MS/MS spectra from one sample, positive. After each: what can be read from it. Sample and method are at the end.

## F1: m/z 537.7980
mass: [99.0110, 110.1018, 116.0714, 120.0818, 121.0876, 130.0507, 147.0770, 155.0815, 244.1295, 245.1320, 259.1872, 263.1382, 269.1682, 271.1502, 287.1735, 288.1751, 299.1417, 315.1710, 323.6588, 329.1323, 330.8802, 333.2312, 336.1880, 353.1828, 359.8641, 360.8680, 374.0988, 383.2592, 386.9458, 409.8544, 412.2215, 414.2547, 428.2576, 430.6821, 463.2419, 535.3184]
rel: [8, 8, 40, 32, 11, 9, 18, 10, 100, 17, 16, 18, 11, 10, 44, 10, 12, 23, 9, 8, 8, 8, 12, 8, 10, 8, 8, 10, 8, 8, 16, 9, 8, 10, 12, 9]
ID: By mass alone: 147.0770 C5H11N2O3+, 130.0507 C5H8NO3+, 120.0818 C8H10N+, 116.0714 C5H10NO2+. Retention 5.4 min.

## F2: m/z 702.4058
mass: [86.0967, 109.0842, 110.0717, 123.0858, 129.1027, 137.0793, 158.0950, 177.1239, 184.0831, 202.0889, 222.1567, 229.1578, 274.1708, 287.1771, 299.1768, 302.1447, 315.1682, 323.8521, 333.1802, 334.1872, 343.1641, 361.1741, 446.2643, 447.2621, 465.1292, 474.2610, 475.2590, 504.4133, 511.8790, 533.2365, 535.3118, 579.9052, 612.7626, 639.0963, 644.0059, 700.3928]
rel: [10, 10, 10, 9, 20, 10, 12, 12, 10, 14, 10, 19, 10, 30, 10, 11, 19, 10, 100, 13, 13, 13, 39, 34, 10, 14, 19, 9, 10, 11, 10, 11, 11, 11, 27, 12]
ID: By mass alone: 129.1027 C6H13N2O+, 86.0967 C5H12N+. Retention 5.5 min.

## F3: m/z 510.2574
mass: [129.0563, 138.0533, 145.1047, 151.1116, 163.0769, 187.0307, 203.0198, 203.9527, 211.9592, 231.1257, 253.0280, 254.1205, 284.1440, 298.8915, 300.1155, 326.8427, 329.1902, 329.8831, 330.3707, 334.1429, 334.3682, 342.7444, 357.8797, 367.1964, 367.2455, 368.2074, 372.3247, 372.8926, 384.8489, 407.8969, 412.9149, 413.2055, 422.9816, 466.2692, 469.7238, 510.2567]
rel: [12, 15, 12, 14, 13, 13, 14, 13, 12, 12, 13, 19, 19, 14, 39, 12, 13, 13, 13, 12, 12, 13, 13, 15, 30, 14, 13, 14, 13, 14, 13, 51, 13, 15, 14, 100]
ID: Losses from the precursor: CO2 to 466.2692. Retention 5.6 min.

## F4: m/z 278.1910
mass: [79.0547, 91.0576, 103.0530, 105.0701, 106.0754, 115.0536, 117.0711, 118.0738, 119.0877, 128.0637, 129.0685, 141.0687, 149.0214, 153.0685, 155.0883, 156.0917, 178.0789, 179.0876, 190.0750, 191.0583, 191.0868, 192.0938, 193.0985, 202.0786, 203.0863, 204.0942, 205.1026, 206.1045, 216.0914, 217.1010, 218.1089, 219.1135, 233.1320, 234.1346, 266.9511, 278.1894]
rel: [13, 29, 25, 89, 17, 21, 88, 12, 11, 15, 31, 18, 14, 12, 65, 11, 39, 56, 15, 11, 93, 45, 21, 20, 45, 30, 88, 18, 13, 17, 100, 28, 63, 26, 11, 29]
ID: The ion is C20H24N+. This scan alone may not settle the call. Retention 5.6 min.

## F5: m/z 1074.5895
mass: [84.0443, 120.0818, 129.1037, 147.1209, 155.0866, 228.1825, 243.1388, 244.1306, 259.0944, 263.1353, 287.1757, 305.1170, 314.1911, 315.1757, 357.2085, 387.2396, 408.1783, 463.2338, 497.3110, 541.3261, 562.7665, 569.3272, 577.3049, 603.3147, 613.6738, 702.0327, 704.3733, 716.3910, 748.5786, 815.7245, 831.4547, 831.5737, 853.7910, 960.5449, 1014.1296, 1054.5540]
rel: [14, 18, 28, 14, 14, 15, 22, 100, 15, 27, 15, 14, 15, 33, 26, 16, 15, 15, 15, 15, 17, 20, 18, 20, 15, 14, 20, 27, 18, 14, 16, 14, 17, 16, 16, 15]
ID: By mass alone: 120.0818 C8H10N+, 84.0443 C4H6NO+. Retention 5.8 min.

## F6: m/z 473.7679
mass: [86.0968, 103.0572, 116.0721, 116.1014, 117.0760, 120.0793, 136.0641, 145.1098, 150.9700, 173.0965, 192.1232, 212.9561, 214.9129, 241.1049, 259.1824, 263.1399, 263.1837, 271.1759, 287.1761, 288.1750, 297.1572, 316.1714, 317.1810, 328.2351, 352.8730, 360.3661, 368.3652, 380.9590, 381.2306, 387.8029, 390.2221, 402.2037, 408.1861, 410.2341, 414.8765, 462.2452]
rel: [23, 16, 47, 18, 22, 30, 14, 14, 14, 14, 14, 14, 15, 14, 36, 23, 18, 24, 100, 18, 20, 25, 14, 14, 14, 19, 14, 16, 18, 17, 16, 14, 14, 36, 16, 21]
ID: By mass alone: 86.0968 C5H12N+. Retention 5.9 min.

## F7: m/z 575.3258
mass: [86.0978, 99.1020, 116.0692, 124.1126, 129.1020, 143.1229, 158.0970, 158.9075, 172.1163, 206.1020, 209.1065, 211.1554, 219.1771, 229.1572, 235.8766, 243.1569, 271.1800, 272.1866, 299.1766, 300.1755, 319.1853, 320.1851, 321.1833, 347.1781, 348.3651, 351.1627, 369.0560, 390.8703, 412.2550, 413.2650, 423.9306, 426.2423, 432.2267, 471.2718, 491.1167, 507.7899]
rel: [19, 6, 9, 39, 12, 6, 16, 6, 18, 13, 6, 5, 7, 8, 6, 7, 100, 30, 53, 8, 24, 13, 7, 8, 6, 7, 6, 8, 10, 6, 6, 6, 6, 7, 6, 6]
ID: By mass alone: 158.0970 C11H12N+, 124.1126 C8H14N+. Retention 5.9 min.

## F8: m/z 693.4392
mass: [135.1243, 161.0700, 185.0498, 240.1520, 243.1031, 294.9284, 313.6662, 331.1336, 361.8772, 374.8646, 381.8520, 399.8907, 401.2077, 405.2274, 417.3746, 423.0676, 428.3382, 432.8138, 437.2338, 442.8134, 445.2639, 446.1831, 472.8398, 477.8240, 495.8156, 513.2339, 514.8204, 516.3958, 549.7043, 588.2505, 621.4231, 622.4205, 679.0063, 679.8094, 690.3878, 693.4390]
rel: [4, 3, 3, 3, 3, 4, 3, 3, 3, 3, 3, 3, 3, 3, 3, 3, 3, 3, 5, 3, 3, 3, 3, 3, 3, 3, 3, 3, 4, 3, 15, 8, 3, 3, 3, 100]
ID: Best ion formula, uncertain: C33H66NaO13+. Another ion of the same compound would help confirm this. Retention 5.9 min.

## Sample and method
Organism: Mus musculus
Acquired on: maXis
Treatment: 2FL in drinking water
Time: day of treatment: d3
Material: feces
Treatment stage: Treatment
Method: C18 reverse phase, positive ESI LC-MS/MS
